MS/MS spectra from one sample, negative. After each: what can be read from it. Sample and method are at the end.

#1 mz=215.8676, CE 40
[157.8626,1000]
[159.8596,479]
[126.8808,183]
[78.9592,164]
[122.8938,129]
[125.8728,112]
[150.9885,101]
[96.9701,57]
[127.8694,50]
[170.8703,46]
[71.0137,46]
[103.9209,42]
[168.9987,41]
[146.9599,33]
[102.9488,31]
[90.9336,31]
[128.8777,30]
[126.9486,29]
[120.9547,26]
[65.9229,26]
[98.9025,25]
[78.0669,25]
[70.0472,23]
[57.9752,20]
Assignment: Reads as inorganic or metal-containing ion. Confidence 0.80. RT 2.6 min.

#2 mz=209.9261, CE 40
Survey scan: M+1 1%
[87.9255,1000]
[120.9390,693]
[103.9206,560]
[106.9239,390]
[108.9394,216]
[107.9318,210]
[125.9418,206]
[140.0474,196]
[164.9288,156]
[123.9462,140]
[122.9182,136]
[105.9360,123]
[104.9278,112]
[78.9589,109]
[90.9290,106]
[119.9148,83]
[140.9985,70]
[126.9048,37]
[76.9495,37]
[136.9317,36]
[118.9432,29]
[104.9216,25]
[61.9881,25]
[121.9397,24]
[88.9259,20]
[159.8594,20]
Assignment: Reads as inorganic or metal-containing ion. Confidence 0.80. RT 2.5 min.

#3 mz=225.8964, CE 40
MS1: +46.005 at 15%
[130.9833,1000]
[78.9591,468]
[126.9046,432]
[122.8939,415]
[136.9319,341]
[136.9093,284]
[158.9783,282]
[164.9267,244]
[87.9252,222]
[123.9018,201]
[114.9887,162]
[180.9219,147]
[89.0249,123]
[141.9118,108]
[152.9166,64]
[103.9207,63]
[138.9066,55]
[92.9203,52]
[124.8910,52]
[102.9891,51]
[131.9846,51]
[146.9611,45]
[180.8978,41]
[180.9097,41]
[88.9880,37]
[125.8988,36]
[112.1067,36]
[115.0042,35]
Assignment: Reads as inorganic or metal-containing ion. Confidence 0.80. RT 2.6 min.

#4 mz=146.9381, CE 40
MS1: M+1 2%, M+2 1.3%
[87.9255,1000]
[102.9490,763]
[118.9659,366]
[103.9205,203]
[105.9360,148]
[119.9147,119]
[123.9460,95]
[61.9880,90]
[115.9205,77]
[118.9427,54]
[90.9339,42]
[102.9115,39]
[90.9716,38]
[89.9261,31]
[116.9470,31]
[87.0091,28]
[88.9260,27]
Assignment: Reads as inorganic or metal-containing ion. Confidence 0.80. RT 2.6 min.

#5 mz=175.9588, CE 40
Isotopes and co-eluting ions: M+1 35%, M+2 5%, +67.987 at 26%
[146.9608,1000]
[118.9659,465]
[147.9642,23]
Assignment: Reads as inorganic or metal-containing ion. Confidence 0.80. RT 2.5 min.

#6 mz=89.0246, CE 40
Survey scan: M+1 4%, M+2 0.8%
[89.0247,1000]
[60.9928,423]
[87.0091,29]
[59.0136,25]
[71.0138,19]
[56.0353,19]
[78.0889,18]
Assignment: Neutral losses: C2H4 to 60.9928. RT 2.5 min.

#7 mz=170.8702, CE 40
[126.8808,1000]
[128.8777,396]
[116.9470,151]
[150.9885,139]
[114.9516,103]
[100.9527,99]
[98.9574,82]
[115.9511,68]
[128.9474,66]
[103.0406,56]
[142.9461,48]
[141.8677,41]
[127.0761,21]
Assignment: Reads as inorganic or metal-containing ion. Confidence 0.80. The spectrum may be mixed. RT 2.6 min.

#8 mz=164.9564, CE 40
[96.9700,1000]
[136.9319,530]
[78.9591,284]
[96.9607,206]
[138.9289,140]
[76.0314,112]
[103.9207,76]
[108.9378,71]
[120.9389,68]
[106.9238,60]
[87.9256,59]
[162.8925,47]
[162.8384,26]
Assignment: Reads as inorganic or metal-containing ion. Confidence 0.80. The spectrum may be mixed. RT 2.6 min.

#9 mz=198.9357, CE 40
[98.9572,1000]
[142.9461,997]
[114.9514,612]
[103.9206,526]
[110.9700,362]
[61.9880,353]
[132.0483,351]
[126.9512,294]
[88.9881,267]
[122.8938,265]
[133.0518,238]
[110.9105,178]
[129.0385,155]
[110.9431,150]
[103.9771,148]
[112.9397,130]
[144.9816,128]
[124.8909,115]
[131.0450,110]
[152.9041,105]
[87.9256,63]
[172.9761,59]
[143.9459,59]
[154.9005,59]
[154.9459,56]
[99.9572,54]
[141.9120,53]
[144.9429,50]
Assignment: Reads as inorganic or metal-containing ion. Confidence 0.80. RT 2.5 min.

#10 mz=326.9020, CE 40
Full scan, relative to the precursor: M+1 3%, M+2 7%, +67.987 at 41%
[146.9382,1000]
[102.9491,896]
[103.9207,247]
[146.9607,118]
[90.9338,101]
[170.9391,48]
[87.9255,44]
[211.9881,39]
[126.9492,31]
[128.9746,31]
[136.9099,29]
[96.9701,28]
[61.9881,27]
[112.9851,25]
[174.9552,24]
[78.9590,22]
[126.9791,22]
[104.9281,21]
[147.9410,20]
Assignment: Reads as inorganic or metal-containing ion. Confidence 0.80. RT 2.6 min.

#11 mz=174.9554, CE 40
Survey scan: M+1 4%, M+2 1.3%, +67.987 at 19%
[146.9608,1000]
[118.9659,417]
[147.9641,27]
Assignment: Reads as calcium adduct ion (CaC3H3O6-). Confidence 0.89. RT 2.6 min.

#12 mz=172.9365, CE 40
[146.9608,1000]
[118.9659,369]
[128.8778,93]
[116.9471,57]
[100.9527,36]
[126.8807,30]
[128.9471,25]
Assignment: Reads as inorganic or metal-containing ion. Confidence 0.80. The spectrum may be mixed. RT 2.5 min.

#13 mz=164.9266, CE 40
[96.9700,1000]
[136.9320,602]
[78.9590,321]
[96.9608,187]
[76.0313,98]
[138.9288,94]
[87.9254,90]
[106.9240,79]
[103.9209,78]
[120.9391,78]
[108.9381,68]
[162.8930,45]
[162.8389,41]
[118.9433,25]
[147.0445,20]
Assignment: Reads as inorganic or metal-containing ion. Confidence 0.80. The spectrum may be mixed. RT 2.6 min.

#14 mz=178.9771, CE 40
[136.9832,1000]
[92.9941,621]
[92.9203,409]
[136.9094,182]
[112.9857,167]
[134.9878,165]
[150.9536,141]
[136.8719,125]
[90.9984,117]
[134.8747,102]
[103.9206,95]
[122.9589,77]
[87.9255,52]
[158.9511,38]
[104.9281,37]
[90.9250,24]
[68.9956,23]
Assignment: Reads as inorganic or metal-containing ion. Confidence 0.80. The spectrum may be mixed. RT 2.6 min.

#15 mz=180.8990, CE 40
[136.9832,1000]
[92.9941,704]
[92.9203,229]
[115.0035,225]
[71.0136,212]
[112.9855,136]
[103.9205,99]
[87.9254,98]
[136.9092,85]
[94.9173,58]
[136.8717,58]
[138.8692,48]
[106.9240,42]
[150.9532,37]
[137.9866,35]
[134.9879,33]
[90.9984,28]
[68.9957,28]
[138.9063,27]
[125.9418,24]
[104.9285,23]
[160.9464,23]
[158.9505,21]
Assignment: Reads as inorganic or metal-containing ion. A better scan would help confirm this. Confidence 0.78. The spectrum may be mixed. RT 2.5 min.

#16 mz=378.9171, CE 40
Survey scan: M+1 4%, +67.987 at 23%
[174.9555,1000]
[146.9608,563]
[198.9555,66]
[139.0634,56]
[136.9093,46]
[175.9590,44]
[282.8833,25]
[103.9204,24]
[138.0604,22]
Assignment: Reads as inorganic or metal-containing ion. A better scan would help confirm this. Confidence 0.78. RT 2.6 min.

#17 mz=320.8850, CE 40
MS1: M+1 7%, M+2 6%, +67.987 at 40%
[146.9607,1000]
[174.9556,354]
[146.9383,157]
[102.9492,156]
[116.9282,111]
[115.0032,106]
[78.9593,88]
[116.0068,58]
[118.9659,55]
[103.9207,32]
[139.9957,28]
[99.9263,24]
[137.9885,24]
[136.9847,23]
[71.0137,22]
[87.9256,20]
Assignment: Reads as inorganic or metal-containing ion. Confidence 0.80. RT 2.6 min.

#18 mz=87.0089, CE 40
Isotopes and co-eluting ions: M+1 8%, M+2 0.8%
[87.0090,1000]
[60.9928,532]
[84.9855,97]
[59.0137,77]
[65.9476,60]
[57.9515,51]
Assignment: Neutral losses: CO to 59.0137. RT 2.6 min.

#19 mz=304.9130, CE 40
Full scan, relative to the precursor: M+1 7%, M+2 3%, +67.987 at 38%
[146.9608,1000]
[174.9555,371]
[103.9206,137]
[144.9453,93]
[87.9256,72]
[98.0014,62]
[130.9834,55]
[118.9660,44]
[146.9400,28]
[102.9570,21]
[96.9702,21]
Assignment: Reads as inorganic or metal-containing ion. Confidence 0.80. RT 2.5 min.

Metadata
Organism: Caenorhabditis elegans
Sample metadata: treatment: heat shock; fraction: 4-4.5 min; method: negative mode; fractionation: fraction 4-4.5 min
Title: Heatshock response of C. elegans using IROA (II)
